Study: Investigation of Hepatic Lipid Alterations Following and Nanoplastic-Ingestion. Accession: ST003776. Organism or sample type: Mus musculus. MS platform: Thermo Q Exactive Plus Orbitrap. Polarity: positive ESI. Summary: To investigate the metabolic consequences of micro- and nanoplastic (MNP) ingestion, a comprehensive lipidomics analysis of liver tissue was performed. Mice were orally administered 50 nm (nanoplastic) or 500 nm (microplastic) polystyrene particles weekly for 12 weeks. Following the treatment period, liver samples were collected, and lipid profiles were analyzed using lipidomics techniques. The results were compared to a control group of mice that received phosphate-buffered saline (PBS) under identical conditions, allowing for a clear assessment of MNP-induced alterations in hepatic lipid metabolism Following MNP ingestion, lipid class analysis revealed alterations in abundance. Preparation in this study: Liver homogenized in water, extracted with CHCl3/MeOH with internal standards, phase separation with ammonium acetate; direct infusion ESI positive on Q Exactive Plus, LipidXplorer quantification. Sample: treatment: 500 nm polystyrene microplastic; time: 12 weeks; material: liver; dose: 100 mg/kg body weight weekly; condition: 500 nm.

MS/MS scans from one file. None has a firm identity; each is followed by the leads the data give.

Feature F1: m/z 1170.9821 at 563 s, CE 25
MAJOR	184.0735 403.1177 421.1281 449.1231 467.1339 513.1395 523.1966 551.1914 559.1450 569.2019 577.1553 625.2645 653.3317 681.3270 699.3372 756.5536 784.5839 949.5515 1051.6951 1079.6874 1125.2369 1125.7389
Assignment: No formula scored well. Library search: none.

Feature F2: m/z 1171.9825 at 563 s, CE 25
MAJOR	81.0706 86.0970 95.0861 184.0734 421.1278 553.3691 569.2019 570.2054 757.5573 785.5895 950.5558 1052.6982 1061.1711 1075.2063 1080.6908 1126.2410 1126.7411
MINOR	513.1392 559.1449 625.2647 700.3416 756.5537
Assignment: Small ions: 95.0861 C7H11+, 86.0970 C5H12N+, 81.0706 C6H9+. No formula scored well. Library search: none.

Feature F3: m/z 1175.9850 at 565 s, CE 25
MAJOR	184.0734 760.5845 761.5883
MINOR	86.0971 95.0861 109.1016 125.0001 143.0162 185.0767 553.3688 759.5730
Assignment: Small ions: 95.0861 C7H11+, 86.0971 C5H12N+. No formula scored well. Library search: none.
